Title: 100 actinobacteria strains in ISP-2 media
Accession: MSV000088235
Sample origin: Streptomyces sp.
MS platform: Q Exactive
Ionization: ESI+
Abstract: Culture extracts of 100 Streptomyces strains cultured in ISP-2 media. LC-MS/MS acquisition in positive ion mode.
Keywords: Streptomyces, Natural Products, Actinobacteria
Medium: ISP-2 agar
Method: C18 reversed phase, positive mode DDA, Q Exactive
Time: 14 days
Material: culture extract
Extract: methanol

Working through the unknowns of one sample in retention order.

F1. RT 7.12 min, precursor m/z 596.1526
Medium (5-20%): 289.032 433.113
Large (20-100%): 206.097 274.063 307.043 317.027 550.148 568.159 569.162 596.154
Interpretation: Precursor loses CO to 568.159, CH2O2 to 550.148. Ranked ion formulas (unconfirmed): C31H27NNaO10+ (score 0.42, explains 88%); C27H31ClNO12+ (score 0.12, explains 88%).

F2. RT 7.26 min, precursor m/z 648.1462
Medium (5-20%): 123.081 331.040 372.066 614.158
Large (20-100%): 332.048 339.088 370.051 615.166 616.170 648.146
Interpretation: Precursor loses H2S to 614.158. Fragments with one fitting formula: 123.081 C8H11O+.

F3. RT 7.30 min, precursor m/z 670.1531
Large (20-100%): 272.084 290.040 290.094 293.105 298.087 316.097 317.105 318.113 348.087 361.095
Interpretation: Ranked ion formulas (unconfirmed): C28H33NO16P+ (score 0.15, explains 100%).

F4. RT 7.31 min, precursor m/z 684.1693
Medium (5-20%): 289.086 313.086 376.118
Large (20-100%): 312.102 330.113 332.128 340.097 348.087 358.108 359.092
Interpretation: Ranked ion formulas (unconfirmed): C30H35ClNO15+ (score 0.11, explains 100%).

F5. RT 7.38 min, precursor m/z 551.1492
Medium (5-20%): 373.071 [C22H13O6+] 405.113 [C27H17O4+] 434.110 477.149 [C34H21O3+ (loss of C2H2O3)]
Large (20-100%): 105.034 [C7H5O+] 145.029 [C9H5O2+] 275.071 [C18H11O3+] 433.108 [C28H17O5+] 505.144 [C35H21O4+ (loss of CH2O2)] 533.139 [C36H21O5+ (loss of H2O)]
Interpretation: Ion C36H23O6+, likely [M+H]+ of C36H22O6; structure open.

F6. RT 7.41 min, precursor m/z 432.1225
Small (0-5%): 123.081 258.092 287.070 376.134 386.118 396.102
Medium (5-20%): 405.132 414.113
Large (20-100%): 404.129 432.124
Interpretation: Precursor loses H2O to 414.113, CO to 404.129. Fragments with one fitting formula: 123.081 C8H11O+. Ranked ion formulas (unconfirmed): C28H18NO4+ (score 0.27, explains 89%).

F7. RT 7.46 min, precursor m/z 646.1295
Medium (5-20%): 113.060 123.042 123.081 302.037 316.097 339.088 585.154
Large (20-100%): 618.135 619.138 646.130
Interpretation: Precursor loses CO to 618.135. Fragments with one fitting formula: 123.081 C8H11O+, 113.060 C6H9O2+.
